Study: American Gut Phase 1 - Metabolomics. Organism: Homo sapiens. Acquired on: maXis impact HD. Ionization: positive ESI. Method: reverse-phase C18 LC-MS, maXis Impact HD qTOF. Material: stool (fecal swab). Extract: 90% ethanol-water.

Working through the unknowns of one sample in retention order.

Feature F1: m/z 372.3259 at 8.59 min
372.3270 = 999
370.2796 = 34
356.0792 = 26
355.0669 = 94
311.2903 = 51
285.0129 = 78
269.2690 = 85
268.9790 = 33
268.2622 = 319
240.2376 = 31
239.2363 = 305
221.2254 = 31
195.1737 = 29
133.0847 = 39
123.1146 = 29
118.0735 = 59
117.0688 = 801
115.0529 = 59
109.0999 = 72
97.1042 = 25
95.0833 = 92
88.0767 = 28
Best ion formula, uncertain: C25H42NO+. (p = 0.58).
Annotated peaks: 109.0999 C8H13+ | 117.0688 C9H9+ | 239.2363 C16H31O+ | 268.2622 C17H34NO+ | 372.3270 C25H42NO+ (precursor)

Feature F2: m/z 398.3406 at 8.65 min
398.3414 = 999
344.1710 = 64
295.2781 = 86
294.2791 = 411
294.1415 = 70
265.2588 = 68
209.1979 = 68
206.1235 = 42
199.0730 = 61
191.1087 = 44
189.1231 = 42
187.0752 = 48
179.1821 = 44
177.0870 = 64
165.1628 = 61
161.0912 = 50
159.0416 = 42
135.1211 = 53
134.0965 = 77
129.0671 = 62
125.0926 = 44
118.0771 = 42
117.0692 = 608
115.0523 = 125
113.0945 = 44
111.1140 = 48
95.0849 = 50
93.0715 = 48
C27H44NO+; most likely C27H43NO as [M+H]+. No structure assigned. (p = 0.74).
Annotated peaks: 95.0849 C7H11+ | 117.0692 C9H9+ | 134.0965 C9H12N+ | 165.1628 C12H21+ | 294.2791 C19H36NO+ | 398.3414 C27H44NO+ (precursor)

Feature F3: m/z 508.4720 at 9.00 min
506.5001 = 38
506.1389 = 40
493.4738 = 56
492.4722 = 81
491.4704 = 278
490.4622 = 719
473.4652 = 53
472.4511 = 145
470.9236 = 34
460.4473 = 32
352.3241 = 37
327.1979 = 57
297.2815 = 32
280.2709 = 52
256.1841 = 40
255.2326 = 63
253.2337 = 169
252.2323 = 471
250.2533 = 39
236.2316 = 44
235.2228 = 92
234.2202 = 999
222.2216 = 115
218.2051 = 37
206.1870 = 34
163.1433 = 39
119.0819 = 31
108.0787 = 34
A weak lead: Cer 32:2;O2, C32H61NO3, [M+H]+. (p = 0.57).
Annotated peaks: 222.2216 C15H28N+ | 234.2202 C16H28N+ | 252.2323 C16H30NO+ | 255.2326 C16H31O2+ | 472.4511 C32H58NO+ | 490.4622 C32H60NO2+

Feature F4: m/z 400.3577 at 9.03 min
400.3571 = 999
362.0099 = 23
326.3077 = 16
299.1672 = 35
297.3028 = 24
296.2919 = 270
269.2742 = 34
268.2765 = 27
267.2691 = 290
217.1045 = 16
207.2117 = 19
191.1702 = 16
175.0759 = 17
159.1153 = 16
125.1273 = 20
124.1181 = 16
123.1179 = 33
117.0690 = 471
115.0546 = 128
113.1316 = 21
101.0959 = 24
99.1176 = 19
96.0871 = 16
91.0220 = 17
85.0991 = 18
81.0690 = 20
Best ion formula, uncertain: C27H46NO+. (p = 0.79).
Annotated peaks: 81.0690 C6H9+ | 99.1176 C7H15+ | 101.0959 C6H13O+ | 113.1316 C8H17+ | 115.0546 C9H7+ | 117.0690 C9H9+ | 267.2691 C18H35O+ | 400.3571 C27H46NO+ (precursor)

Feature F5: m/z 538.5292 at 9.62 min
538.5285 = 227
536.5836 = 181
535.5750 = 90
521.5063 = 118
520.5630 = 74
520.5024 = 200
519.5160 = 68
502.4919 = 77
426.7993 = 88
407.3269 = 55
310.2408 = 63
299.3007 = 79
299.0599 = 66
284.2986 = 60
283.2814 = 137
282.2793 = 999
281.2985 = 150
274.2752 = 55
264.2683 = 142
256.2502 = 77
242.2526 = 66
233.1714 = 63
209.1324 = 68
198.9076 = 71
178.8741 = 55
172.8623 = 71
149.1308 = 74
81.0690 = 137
Small ions: 81.0690 C6H9+. Ranked ion formulas (unconfirmed): C33H68N3O2+ 0.39.

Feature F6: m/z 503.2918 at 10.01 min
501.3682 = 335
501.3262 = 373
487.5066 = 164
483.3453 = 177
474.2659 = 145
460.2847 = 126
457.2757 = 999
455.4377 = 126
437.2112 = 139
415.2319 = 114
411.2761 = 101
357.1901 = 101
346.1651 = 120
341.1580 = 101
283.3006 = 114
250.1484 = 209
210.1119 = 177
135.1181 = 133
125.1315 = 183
Losses from the precursor: HNCO to 460.2847. Small ions: 125.1315 C9H17+.
